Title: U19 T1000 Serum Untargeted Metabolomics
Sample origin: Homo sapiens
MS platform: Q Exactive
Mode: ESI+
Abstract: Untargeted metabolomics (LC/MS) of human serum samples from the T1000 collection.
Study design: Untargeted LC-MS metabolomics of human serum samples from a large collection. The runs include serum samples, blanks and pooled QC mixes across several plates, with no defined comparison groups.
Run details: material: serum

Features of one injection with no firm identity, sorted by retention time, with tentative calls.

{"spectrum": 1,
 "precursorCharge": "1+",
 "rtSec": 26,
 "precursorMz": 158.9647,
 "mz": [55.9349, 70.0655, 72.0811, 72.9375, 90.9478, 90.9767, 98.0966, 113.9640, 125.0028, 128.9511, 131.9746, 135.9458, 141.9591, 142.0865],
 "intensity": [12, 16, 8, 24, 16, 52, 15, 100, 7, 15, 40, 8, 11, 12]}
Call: Reads as inorganic or metal-containing ion.

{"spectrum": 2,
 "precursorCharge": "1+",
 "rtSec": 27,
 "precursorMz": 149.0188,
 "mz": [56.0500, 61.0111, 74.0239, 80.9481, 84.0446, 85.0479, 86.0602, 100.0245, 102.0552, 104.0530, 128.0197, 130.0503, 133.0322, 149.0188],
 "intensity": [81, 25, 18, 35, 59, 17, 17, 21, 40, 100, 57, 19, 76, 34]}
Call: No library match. No formula scored well. Fragments with one fitting formula: 74.0239 C2H4NO2+.

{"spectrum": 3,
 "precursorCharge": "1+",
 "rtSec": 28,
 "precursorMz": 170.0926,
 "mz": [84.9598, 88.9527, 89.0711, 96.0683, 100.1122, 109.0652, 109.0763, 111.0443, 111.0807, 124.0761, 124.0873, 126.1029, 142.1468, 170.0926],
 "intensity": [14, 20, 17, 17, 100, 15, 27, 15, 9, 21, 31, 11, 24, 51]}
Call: The ion is C7H12N3O2+.

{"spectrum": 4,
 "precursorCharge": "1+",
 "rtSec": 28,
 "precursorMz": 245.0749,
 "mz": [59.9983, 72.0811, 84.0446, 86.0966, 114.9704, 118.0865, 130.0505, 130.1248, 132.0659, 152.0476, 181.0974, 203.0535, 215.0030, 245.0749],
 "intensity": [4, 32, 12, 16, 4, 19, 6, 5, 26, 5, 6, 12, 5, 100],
 "assignment": ["", "C4H10N+", "C4H6NO+", "C5H12N+", "", "C5H12NO2+", "C5H8NO3+", "", "C5H10NO3+", "", "", "C6H12NaO6+ (loss of CH2N2)", "", "C7H14N2NaO6+ (precursor)"]}
Call: Likely formula C7H14N2O6 ([M+Na]+, ion C7H14N2NaO6+). Another ion of the same compound would help confirm this.

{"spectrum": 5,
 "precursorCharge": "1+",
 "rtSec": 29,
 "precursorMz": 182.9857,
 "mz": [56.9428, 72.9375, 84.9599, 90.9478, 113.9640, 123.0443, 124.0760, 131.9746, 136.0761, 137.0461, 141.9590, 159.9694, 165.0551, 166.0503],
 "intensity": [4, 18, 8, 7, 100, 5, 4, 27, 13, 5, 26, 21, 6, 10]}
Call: Reads as inorganic or metal-containing ion.

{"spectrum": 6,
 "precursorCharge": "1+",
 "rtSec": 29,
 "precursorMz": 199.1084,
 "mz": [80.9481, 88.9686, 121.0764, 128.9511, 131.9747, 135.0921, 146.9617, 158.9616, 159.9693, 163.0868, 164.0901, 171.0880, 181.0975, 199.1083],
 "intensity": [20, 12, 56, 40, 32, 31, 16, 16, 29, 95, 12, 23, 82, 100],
 "assignment": ["", "", "C7H9N2+ (loss of C2H6O3)", "", "", "C8H11N2+ (loss of CH2O2 + H2O)", "", "", "", "C9H11N2O+ (loss of 2 H2O)", "", "", "C9H13N2O2+ (loss of H2O)", "C9H15N2O3+ (precursor)"]}
Call: Likely formula C9H14N2O3 ([M+H]+, ion C9H15N2O3+).
Structure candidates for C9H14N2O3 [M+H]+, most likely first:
  2-Methyl-3-(2',3',4'-trihydroxybutyl)pyrazine, Cc1nccnc1CC(O)C(O)CO, p=25%
  4-(6-methylpyrazin-2-yl)butane-1,2,3-triol, Cc1cncc(CC(O)C(O)CO)n1, p=17%
  not listed, p=58%

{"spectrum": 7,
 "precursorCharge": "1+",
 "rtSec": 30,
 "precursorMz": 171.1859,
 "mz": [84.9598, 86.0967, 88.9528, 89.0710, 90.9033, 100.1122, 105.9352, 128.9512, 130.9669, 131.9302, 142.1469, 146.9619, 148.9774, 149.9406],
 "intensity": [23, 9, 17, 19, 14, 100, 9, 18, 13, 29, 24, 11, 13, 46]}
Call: Likely formula C10H22N2 ([M+H]+, ion C10H23N2+). Some main peaks are unassigned, so the spectrum may be mixed.

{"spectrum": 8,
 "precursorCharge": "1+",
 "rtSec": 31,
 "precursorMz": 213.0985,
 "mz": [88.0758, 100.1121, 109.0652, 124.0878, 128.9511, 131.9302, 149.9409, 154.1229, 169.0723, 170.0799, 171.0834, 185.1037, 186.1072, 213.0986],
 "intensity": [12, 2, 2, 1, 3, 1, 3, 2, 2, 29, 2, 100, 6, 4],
 "assignment": ["C4H10NO+", "", "", "", "", "", "", "", "", "C6H10N4O2+•", "", "C7H13N4O2+ (loss of CO)", "", "C8H13N4O3+ (precursor)"]}
Call: Tentatively CN(C=O)c1c(N)n(C)c(=O)n(C)c1=O (C8H12N4O3, [M+H]+). Class: Diazines.
Structure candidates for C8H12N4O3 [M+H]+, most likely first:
  CN(C=O)c1c(N)n(C)c(=O)n(C)c1=O, p=70%
  not listed, p=30%

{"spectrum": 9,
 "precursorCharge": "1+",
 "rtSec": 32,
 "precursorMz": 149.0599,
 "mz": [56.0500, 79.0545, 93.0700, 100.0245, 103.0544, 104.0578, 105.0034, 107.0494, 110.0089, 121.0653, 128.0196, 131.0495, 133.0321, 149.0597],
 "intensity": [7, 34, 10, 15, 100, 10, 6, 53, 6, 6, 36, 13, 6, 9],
 "assignment": ["", "C6H7+ (loss of C3H2O2)", "C7H9+ (loss of C2O2)", "", "C8H7+ (loss of CH2O2)", "", "", "C7H7O+ (loss of C2H2O)", "", "C8H9O+ (loss of CO)", "", "C9H7O+ (loss of H2O)", "", "C9H9O2+ (precursor)"]}
Call: Likely formula C9H8O2 ([M+H]+, ion C9H9O2+).
Structure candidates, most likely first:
  O=C(O)CC(O)c1ccccc1 as [M+H-H2O]+, p=16%
  3-Isochromanone, O=C1Cc2ccccc2CO1 as [M+H]+, p=3%
  not listed, p=81%

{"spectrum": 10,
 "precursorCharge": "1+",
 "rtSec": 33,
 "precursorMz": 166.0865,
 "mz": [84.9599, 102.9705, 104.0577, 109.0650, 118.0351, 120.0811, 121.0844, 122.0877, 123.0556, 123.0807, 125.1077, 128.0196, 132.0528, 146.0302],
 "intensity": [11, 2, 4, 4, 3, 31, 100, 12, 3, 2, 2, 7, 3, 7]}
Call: The ion is C9H12NO2+. Some main peaks are unassigned, so the spectrum may be mixed.

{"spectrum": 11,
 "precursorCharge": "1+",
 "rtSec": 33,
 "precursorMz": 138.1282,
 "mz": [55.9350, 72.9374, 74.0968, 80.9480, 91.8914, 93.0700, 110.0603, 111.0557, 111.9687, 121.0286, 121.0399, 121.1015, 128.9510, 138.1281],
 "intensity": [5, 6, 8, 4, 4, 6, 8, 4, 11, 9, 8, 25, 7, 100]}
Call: Best ion formula, uncertain: C9H16N+.

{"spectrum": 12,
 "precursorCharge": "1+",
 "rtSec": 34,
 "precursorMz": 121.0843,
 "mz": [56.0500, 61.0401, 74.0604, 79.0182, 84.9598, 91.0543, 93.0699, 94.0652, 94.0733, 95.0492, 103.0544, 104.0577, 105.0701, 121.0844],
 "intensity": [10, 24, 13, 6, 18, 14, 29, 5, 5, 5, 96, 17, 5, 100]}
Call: The ion is C8H10N+. What was isolated is the M+1 isotope of that ion.

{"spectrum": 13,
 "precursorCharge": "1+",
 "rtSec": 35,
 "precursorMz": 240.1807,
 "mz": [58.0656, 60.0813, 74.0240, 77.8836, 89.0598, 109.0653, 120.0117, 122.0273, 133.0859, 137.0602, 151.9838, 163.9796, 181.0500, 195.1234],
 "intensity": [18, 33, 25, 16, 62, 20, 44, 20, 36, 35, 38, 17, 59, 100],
 "assignment": ["", "", "", "", "C4H9O2+", "C7H9O+", "", "", "", "", "", "", "", "C8H19O5+ (loss of C2H7N)"]}
Call: Best ion formula, uncertain: C10H26NO5+.

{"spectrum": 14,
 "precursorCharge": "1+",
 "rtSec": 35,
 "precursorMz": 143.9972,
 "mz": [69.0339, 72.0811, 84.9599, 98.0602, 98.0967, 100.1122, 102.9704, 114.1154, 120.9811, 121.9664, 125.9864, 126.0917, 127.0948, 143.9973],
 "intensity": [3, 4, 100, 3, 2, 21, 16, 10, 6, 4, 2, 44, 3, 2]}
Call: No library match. No formula scored well.

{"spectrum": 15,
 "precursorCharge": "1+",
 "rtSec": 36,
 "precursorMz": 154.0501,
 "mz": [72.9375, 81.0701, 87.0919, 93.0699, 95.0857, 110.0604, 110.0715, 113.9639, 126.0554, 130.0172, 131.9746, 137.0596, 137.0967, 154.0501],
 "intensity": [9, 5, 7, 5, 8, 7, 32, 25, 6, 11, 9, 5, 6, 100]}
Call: Best ion formula, uncertain: C7H8NO3+. This spectrum alone may not be enough to confirm it.

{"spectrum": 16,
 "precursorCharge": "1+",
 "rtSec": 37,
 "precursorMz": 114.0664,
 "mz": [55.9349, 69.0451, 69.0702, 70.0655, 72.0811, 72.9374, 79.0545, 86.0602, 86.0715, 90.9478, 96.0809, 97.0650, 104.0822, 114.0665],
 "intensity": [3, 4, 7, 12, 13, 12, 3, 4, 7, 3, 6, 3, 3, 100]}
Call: Best ion formula, uncertain: C4H8N3O+.

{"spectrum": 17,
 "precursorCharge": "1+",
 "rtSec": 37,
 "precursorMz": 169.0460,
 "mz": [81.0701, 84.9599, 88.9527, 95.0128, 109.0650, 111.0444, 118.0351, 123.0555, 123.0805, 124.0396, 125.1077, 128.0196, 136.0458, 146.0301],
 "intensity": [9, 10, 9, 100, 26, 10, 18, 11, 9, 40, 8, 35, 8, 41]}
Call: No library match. No formula scored well.

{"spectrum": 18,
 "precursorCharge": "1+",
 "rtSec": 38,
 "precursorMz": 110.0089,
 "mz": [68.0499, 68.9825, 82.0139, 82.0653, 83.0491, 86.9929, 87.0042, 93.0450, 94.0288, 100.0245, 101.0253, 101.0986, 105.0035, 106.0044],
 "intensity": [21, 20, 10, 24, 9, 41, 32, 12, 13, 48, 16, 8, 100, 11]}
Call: Probably not a sample metabolite as such: magnesium adduct ion, MgC3H4NO2+.

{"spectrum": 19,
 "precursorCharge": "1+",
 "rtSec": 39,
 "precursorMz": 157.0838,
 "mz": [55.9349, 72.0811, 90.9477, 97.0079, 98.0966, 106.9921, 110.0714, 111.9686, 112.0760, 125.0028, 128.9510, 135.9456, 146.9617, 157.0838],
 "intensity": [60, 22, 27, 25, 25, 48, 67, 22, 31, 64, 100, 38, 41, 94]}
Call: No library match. No formula scored well. Fragments with one fitting formula: 112.0760 C6H10NO+, 110.0714 C5H8N3+. Often a marker: 110.0714 (histidine immonium); isomers are possible.

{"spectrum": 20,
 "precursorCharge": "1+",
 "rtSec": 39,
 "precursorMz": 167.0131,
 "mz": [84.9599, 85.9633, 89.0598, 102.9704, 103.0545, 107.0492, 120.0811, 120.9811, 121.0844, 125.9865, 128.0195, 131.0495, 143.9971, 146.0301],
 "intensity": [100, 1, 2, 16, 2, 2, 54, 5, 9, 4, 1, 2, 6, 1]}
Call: Probably not a sample metabolite as such: calcium adduct ion, CaC5H7N2O2+.

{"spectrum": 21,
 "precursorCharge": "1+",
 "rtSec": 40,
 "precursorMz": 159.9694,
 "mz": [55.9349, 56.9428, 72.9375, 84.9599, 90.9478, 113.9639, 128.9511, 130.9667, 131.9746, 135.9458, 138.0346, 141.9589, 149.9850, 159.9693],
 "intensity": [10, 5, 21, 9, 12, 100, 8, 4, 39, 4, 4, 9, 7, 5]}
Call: Reads as inorganic or metal-containing ion.

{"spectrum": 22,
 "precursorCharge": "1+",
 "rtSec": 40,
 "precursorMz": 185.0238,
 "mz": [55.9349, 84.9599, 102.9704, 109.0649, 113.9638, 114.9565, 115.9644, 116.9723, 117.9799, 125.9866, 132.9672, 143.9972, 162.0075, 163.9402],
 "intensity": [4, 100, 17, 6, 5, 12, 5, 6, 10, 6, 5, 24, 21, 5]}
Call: Reads as inorganic or metal-containing ion.

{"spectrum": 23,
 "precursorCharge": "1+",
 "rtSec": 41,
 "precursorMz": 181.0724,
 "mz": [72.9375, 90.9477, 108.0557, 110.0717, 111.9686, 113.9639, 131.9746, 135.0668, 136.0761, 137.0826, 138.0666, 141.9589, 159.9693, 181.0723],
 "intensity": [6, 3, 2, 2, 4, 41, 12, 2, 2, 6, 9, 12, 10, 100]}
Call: The ion is C7H9N4O2+.

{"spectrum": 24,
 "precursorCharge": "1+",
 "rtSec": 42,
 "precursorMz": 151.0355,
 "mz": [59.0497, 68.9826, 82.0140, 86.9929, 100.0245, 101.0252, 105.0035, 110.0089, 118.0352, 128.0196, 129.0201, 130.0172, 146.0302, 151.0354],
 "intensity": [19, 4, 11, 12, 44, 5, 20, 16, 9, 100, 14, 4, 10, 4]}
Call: Probably not a sample metabolite as such: magnesium adduct ion, MgC5H7N2O2+.

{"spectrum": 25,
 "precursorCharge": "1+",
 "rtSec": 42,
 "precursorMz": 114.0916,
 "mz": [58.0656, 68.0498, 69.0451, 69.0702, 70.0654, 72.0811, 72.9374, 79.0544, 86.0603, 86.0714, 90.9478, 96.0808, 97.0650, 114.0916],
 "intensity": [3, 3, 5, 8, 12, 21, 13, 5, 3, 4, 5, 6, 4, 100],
 "assignment": ["C3H8N+ (loss of C3H4O)", "C4H6N+ (loss of C2H6O)", "", "C5H9+ (loss of CH3NO)", "C4H8N+ (loss of C2H4O)", "C4H10N+ (loss of C2H2O)", "", "C6H7+ (loss of H2O + NH3)", "C4H8NO+ (loss of C2H4)", "", "", "C6H10N+ (loss of H2O)", "C6H9O+ (loss of NH3)", "C6H12NO+ (precursor)"]}
Call: Likely formula C6H11NO ([M+H]+, ion C6H12NO+).
Structure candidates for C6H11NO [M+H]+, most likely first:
  Caprolactam, OC1=NCCCCC1, p=25%
  3-iminohexan-2-one, CCCC(=N)C(C)=O, p=5%
  not listed, p=70%

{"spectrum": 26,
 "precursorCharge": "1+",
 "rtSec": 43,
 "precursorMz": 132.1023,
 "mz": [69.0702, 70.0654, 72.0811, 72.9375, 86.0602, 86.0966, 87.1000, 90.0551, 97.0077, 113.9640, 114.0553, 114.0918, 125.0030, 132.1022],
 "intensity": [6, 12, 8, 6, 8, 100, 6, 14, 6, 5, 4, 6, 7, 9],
 "assignment": ["C5H9+ (loss of CH5NO2)", "C4H8N+ (loss of C2H6O2)", "C4H10N+ (loss of C2H4O2)", "", "C4H8NO+ (loss of C2H6O)", "C5H12N+ (loss of CH2O2)", "", "C3H8NO2+ (loss of C3H6)", "", "", "", "C6H12NO+ (loss of H2O)", "", "C6H14NO2+ (precursor)"]}
Call: [M+H]+ of C6H13NO2; a weak lead is Leucine, CC(C)CC(N)C(=O)O or something close to it.
Structure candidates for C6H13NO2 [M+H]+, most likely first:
  Leucine, CC(C)CC(N)C(=O)O, p=67%
  Isoleucine, CCC(C)C(N)C(=O)O, p=3%
  not listed, p=30%

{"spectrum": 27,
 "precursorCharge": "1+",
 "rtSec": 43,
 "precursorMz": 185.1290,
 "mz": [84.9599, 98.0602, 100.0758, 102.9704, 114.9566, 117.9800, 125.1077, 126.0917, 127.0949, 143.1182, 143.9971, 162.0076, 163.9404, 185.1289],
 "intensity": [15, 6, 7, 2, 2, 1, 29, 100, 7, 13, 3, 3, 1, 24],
 "assignment": ["", "C5H8NO+ (loss of C4H9NO)", "C5H10NO+ (loss of C4H7NO)", "", "", "", "C7H13N2+ (loss of C2H4O2)", "C7H12NO+ (loss of C2H5NO)", "", "C7H15N2O+ (loss of C2H2O)", "", "", "", "C9H17N2O2+ (precursor)"]}
Call: Tentatively N-[3-(2-oxopyrrolidin-1-yl)propyl]acetamide, CC(=O)NCCCN1CCCC1=O (C9H16N2O2, [M+H]+).
Structure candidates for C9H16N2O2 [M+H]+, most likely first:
  N-[3-(2-oxopyrrolidin-1-yl)propyl]acetamide, CC(=O)NCCCN1CCCC1=O, p=51%
  not listed, p=49%

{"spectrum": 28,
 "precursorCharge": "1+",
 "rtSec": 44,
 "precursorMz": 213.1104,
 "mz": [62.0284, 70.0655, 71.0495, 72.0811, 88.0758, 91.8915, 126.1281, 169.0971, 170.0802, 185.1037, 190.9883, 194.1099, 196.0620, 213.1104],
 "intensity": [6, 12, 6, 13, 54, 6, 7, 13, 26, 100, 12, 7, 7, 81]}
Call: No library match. No formula scored well. Fragments with one fitting formula: 169.0971 C8H13N2O2+, 88.0758 C4H10NO+, 72.0811 C4H10N+, 71.0495 C4H7O+, 70.0655 C4H8N+.

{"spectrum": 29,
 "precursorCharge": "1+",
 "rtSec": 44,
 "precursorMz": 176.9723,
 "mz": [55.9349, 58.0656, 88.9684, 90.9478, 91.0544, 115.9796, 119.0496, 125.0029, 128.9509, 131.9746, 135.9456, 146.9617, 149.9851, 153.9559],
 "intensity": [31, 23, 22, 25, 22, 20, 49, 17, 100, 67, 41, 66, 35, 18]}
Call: Reads as inorganic or metal-containing ion.
